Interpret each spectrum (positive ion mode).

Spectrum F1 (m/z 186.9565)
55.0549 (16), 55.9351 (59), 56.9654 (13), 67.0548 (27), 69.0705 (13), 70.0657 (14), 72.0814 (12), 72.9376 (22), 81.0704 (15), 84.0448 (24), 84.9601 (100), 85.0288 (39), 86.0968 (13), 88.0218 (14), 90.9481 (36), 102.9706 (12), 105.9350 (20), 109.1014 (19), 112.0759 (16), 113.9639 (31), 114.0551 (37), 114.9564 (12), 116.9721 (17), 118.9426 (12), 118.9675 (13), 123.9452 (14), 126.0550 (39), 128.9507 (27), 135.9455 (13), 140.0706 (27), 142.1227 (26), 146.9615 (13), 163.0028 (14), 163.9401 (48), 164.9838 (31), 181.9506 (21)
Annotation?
Likely inorganic or metal-containing ion. A better scan would help confirm this. Retention time: 126 s.

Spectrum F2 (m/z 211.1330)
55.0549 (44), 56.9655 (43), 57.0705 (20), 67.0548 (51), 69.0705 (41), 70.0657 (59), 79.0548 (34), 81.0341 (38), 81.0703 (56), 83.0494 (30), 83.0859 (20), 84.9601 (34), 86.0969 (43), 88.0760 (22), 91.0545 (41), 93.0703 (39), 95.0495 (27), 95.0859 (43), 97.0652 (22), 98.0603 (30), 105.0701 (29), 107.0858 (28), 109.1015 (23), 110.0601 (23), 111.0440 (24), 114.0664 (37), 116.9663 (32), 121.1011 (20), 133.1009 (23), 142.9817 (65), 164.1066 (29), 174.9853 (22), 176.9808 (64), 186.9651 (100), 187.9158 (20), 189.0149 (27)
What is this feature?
Small ions: 133.1009 C10H13+, 111.0440 C6H7O2+, 109.1015 C8H13+, 107.0858 C8H11+, 105.0701 C8H9+, 97.0652 C6H9O+, 95.0859 C7H11+, 95.0495 C6H7O+, 93.0703 C7H9+, 91.0545 C7H7+, 88.0760 C4H10NO+, 86.0969 C5H12N+, 83.0859 C6H11+, 83.0494 C5H7O+, 81.0703 C6H9+, 81.0341 C5H5O+, 79.0548 C6H7+, 69.0705 C5H9+, 67.0548 C5H7+, 57.0705 C4H9+, 55.0549 C4H7+. Retention time: 126 s.

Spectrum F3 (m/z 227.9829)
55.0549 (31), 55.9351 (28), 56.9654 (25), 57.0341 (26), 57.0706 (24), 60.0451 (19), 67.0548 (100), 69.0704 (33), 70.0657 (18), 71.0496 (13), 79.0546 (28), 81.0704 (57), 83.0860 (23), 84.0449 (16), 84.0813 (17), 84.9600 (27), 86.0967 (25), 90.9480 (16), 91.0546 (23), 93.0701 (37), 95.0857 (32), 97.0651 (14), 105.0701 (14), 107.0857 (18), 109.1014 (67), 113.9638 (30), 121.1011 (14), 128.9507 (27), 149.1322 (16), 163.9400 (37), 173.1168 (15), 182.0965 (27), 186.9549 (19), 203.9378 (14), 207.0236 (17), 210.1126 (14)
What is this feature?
Probably not a sample metabolite as such: iron adduct ion, FeC6H8N2O4+. A better scan would help confirm this. Retention time: 128 s.

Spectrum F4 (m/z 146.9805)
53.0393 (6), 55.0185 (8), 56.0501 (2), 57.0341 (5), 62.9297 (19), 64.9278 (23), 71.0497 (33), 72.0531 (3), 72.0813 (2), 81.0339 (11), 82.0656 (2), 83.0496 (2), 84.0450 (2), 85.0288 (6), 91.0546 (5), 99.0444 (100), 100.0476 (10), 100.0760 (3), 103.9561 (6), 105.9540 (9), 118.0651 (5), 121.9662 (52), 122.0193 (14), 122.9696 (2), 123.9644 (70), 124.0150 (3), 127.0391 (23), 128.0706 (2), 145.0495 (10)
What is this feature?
Likely inorganic or metal-containing ion. A better scan would help confirm this. Retention time: 127 s.

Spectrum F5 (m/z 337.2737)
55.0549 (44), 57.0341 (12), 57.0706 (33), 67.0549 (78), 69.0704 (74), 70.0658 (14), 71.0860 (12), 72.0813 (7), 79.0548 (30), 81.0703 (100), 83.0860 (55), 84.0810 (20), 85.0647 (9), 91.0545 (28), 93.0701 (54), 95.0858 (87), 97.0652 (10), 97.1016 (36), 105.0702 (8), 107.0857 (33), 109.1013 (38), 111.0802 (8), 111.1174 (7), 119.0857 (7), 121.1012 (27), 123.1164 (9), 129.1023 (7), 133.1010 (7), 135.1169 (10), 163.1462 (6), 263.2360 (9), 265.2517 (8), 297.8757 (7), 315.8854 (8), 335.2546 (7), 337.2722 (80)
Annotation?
Small ions: 135.1169 C10H15+, 133.1010 C10H13+, 129.1023 C6H13N2O+, 119.0857 C9H11+, 111.1174 C8H15+, 109.1013 C8H13+, 107.0857 C8H11+, 105.0702 C8H9+, 97.1016 C7H13+, 97.0652 C6H9O+, 95.0858 C7H11+, 93.0701 C7H9+, 91.0545 C7H7+, 85.0647 C5H9O+, 84.0810 C5H10N+, 83.0860 C6H11+, 81.0703 C6H9+, 79.0548 C6H7+, 72.0813 C4H10N+, 71.0860 C5H11+, 70.0658 C4H8N+, 69.0704 C5H9+, 67.0549 C5H7+, 57.0706 C4H9+, 57.0341 C3H5O+, 55.0549 C4H7+. Retention time: 125 s.

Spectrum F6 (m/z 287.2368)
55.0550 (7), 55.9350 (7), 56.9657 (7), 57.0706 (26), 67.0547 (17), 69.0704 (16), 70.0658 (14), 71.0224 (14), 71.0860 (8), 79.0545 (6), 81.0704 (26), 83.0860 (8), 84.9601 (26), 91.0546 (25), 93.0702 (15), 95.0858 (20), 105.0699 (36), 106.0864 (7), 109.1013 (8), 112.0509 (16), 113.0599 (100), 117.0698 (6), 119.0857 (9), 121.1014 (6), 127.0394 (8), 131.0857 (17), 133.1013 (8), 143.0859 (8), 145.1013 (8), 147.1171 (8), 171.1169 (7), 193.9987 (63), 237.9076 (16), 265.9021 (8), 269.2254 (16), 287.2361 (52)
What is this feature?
Small ions: 171.1169 C13H15+, 147.1171 C11H15+, 145.1013 C11H13+, 143.0859 C11H11+, 133.1013 C10H13+, 131.0857 C10H11+, 119.0857 C9H11+, 117.0698 C9H9+, 109.1013 C8H13+, 105.0699 C8H9+, 95.0858 C7H11+, 93.0702 C7H9+, 91.0546 C7H7+, 83.0860 C6H11+, 81.0704 C6H9+, 79.0545 C6H7+, 71.0860 C5H11+, 70.0658 C4H8N+, 69.0704 C5H9+, 67.0547 C5H7+, 57.0706 C4H9+, 55.0550 C4H7+. Retention time: 128 s.

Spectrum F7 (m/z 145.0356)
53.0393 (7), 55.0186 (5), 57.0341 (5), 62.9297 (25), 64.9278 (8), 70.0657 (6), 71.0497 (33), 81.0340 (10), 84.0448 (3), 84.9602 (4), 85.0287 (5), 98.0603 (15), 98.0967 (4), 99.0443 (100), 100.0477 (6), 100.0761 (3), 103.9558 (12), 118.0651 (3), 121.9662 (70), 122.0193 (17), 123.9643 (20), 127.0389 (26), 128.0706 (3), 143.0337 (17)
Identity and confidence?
Likely inorganic or metal-containing ion. A better scan would help confirm this. Retention time: 128 s.

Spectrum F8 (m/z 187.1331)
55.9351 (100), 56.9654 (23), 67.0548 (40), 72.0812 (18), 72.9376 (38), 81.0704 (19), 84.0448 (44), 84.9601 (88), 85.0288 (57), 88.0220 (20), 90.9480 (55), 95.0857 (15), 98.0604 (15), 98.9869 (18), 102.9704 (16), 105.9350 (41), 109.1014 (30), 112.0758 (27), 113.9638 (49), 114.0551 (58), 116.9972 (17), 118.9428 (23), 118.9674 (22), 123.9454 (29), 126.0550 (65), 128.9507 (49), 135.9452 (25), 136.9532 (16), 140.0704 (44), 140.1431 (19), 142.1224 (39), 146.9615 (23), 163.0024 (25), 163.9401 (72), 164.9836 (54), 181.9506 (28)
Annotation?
Small ions: 114.0551 C5H8NO2+, 112.0758 C6H10NO+, 109.1014 C8H13+, 95.0857 C7H11+, 85.0288 C4H5O2+, 81.0704 C6H9+, 67.0548 C5H7+. Retention time: 127 s.

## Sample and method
MS platform: Q Exactive Plus
Study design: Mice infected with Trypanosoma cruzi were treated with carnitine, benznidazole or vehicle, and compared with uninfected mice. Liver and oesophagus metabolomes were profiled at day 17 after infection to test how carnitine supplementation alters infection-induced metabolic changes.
This injection: run type: blank; method: C8 column, positive mode, Q Exactive Plus
Dataset: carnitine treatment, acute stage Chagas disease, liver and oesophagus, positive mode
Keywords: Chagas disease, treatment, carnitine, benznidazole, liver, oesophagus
